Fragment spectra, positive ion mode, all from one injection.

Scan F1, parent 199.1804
69.0701 / 6 C5H9+, 74.0965 / 100 C4H12N+, 83.0856 / 5 C6H11+, 100.0759 / 32 C5H10NO+, 129.0701 / 7, 142.0978 / 5, 143.0858 / 11, 144.9978 / 5, 154.0977 / 6, 157.1014 / 9, 171.1170 / 10, 181.1015 / 4, 184.9923 / 6, 199.1806 / 42 precursor
Annotation: Tentatively 3-cyclohexyl-1,1-diethylurea, CCN(CC)C(=O)NC1CCCCC1 or a related isomer (C11H22N2O, [M+H]+). Class: Organic carbonic acids and derivatives. Confidence 0.50. Eluted at 8.0 min.
Chance of each structure for C11H22N2O [M+H]+: 0.28 3-cyclohexyl-1,1-diethylurea, CCN(CC)C(=O)NC1CCCCC1; 0.72 none of these

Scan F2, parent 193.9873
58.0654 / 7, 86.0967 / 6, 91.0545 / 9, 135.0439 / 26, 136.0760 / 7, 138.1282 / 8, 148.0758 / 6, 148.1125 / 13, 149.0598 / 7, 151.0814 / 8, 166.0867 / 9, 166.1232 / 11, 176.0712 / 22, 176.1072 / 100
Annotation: Formula: undetermined. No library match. Eluted at 8.0 min.

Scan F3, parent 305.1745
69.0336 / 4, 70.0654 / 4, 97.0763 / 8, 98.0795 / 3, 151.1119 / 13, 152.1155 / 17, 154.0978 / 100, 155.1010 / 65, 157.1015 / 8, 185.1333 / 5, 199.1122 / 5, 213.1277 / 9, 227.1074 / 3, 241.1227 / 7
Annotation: Best ion formula, uncertain: C18H25O4+. This spectrum alone may not be enough to confirm it. Eluted at 8.0 min.

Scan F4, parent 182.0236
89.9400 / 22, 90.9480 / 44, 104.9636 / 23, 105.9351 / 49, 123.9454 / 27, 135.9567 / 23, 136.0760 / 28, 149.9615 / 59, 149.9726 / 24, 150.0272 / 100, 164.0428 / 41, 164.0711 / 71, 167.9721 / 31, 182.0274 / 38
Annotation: Likely iron adduct ion: FeC4H14O4+. Confidence 0.90. Eluted at 8.0 min.

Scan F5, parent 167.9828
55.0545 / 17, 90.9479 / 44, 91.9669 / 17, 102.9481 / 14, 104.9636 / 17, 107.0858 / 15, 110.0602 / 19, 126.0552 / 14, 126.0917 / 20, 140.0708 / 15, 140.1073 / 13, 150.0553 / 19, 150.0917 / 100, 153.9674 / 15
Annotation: Formula: undetermined. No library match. Eluted at 8.0 min.

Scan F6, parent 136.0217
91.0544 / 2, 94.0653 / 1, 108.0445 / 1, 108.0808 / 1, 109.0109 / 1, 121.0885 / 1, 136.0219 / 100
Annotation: Best ion formula, uncertain: C7H6NS+. Eluted at 8.0 min.

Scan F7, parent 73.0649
53.0025 / 2, 53.0389 / 3, 55.0546 / 100 C4H7+, 56.0496 / 1, 58.0417 / 3, 73.0650 / 56 precursor
Annotation: Likely formula C4H8O ([M+H]+, ion C4H9O+). Confidence 0.95. Eluted at 8.0 min.
Chance of each structure for C4H8O [M+H]+: 0.47 Butanone, CCC(C)=O; 0.11 2-methylpropanal, CC(C)C=O; 0.42 none of these

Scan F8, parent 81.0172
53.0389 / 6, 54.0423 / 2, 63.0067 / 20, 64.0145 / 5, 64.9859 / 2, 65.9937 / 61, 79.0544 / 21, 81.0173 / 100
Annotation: Mass differences fit H2O to 63.0067. Formula: undetermined. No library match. Eluted at 8.0 min.

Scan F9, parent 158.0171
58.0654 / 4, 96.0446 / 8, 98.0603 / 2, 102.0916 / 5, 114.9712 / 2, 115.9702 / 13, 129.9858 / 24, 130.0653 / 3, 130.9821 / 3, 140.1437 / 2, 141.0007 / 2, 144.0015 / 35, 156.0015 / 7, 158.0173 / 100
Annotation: Reads as metal adduct ion. Confidence 0.65. Eluted at 8.0 min.

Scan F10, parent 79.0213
61.0109 / 22 C2H5S+, 62.0187 / 5, 62.9901 / 2, 63.9979 / 64, 79.0213 / 100 precursor
Annotation: C2H6OS, seen as [M+H]+; assigned to Dimethyl sulfoxide, C[S+](C)[O-]. Confidence 0.90. Eluted at 8.0 min.
Chance of each structure for C2H6OS [M+H]+: 0.90 Dimethyl sulfoxide, C[S+](C)[O-]; 0.10 none of these

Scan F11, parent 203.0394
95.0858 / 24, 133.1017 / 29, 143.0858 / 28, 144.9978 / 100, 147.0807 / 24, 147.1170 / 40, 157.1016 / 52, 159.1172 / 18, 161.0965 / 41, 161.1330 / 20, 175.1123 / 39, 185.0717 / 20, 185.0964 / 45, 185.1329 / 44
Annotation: By mass alone: 95.0858 C7H11+. Formula: undetermined. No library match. Eluted at 8.1 min.

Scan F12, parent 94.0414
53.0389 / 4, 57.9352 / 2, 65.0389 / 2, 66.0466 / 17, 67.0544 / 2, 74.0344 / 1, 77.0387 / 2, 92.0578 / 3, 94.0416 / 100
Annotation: Mass differences fit CO to 66.0466. By mass alone: 77.0387 C6H5+, 65.0389 C5H5+, 53.0389 C4H5+. Formula: undetermined. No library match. Eluted at 8.1 min.

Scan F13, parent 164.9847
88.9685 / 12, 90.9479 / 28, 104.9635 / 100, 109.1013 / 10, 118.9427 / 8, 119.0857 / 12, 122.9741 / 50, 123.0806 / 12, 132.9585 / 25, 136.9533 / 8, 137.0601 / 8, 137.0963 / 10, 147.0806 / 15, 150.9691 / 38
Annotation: Likely iron adduct ion: FeC3H9O4+. Confidence 0.97. Eluted at 8.1 min.

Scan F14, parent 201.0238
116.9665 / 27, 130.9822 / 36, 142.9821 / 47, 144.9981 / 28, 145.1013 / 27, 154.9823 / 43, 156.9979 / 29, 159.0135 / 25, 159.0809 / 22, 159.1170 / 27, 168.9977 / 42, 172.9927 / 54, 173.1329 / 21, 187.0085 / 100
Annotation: Mass differences fit C2H4 to 172.9927, CH4O to 168.9977, C2H2O to 159.0135, C2H6O to 154.9823. Formula: undetermined. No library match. Eluted at 8.1 min.

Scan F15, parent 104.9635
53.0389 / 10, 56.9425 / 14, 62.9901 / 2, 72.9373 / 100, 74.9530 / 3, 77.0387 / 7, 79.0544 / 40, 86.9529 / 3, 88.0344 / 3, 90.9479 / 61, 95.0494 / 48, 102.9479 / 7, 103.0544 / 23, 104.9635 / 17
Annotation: Likely iron adduct ion: FeCH5O2+. Confidence 0.97. Eluted at 8.1 min.

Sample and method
Acquired on: Q Exactive HF
Preparation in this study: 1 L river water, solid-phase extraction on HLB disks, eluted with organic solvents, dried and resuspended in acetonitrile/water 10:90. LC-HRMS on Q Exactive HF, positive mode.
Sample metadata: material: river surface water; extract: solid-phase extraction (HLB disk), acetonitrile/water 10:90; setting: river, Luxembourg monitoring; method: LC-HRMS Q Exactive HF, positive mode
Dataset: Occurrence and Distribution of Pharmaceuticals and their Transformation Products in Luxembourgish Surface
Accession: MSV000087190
